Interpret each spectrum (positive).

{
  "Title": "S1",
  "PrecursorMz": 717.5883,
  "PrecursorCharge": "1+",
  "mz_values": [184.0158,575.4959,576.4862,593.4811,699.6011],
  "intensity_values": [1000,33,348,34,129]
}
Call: Probably SM 35:1;O2, C40H81N2O6P, as [M+H]+. This scan alone may not settle the call. Estimated probability 0.78. Observed at 19.3 min.
Annotated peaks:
- 184.0158 = C7H7NO3P+

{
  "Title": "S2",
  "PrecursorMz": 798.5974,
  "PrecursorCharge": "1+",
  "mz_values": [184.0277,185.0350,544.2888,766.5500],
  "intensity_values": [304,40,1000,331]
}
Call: Best ion formula, uncertain: C45H85NO8P+. This scan alone may not settle the call. Some main peaks are unassigned, so the spectrum may be mixed. Observed at 19.3 min.

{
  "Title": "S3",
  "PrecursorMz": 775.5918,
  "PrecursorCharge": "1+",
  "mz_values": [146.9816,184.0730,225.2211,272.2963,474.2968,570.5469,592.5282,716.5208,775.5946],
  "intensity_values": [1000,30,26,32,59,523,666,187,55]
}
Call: Best ion formula, uncertain: C42H84N2O8P+. This scan alone may not settle the call. Estimated probability 0.75. Observed at 19.4 min.
Annotated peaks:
- 474.2968 = C24H45NO6P+
- 570.5469 = C38H70N2O+•
- 592.5282 = C37H70NO4+
- 716.5208 = C39H75NO8P+
- 775.5946 = precursor

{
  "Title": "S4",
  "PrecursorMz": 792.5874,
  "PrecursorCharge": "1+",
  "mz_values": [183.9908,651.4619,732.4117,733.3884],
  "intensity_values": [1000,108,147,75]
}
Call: Tentatively the lipid PC 38:4 (C46H84NO8P, [M+H-H2O]+). This scan alone may not settle the call. Estimated probability 0.67. Observed at 19.4 min.
Annotated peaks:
- 183.9908 = C7H5O4P+•
- 651.4619 = C37H66NO6P+•

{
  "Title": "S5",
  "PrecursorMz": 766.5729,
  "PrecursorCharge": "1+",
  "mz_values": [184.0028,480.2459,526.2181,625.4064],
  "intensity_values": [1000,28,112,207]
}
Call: Tentatively the lipid PC 36:3 (C44H82NO8P, [M+H-H2O]+). Estimated probability 0.53. Observed at 19.6 min.

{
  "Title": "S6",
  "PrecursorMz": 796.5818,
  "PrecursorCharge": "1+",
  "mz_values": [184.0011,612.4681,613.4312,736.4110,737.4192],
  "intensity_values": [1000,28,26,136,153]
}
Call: Best ion formula, uncertain: C45H83NO8P+. Observed at 19.7 min.
Annotated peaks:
- 184.0011 = C3H7NO6P+

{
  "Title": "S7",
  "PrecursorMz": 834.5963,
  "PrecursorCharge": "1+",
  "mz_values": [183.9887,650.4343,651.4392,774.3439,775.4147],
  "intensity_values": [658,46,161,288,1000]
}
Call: Best ion formula, uncertain: C48H85NO8P+. This scan alone may not settle the call. Some main peaks are unassigned, so the spectrum may be mixed. Observed at 19.8 min.

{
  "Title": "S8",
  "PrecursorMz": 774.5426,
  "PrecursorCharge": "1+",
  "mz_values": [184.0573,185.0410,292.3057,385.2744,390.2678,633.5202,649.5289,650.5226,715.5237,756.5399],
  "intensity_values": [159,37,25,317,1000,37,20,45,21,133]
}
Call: Best ion formula, uncertain: C45H77NO7P+. Likely class: Glycerophospholipids. Estimated probability 0.85. Observed at 19.8 min.
Annotated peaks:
- 385.2744 = C25H37O3+

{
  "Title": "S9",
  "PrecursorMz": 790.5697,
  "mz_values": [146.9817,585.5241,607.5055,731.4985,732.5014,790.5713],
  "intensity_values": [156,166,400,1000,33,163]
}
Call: Ion C44H82NNaO7P+, likely [M+Na]+ of C44H82NO7P; structure open. Likely class: Glycerophospholipids. Estimated probability 0.77. Observed at 19.9 min.
Annotated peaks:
- 146.9817 = C2H5NaO4P+
- 585.5241 = C39H69O3+
- 731.4985 = C41H73NaO7P+
- 790.5713 = precursor

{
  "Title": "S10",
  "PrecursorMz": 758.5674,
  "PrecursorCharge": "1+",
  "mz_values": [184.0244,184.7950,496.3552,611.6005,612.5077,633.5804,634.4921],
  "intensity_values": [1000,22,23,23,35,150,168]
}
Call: Tentatively the lipid PC 34:2 (C42H80NO8P, [M+H]+). Estimated probability 0.69. Observed at 20.0 min.
Annotated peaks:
- 184.0244 = C7H6NO5+
- 633.5804 = C41H77O4+

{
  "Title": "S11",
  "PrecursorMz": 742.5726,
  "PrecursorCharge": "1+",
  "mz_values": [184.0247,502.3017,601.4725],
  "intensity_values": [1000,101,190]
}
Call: Best ion formula, uncertain: C42H81NO7P+. This scan alone may not settle the call. Observed at 20.0 min.

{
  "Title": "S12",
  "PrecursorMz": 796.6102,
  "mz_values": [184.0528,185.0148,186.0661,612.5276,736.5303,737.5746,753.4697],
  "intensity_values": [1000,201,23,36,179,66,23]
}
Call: Tentatively the lipid PC O-38:5 (C46H84NO7P, [M+H]+). The selected precursor is its M+2 isotope peak. Estimated probability 0.56. Observed at 20.0 min.

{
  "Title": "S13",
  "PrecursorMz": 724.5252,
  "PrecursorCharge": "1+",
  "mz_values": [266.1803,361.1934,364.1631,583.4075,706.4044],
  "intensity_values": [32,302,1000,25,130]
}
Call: Composition C41H75NO7P+; not identified further. Likely class: Glycerophospholipids. This scan alone may not settle the call. Estimated probability 0.98. Observed at 20.1 min.

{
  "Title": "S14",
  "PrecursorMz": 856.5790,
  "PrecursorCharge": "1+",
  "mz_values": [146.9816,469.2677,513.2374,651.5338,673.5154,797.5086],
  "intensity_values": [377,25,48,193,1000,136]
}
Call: Tentatively the lipid PC 40:6 (C48H84NO8P, [M+Na]+). Estimated probability 0.61. Observed at 20.2 min.
Annotated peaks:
- 146.9816 = C2H5NaO4P+
- 513.2374 = C27H39NaO6P+
- 651.5338 = C43H71O4+
- 797.5086 = C45H75NaO8P+

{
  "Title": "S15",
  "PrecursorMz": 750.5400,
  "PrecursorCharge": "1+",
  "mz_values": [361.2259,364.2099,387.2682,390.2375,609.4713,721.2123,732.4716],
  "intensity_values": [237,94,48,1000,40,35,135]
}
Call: Best ion formula, uncertain: C43H77NO7P+. This scan alone may not settle the call. Observed at 20.3 min.

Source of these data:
MS platform: LTQ Velos ETD
Study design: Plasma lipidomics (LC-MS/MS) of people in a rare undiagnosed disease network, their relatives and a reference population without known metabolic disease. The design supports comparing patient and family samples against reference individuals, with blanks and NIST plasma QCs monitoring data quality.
Run type: pooled QC
Method: LC-MS/MS lipidomics positive mode
Study: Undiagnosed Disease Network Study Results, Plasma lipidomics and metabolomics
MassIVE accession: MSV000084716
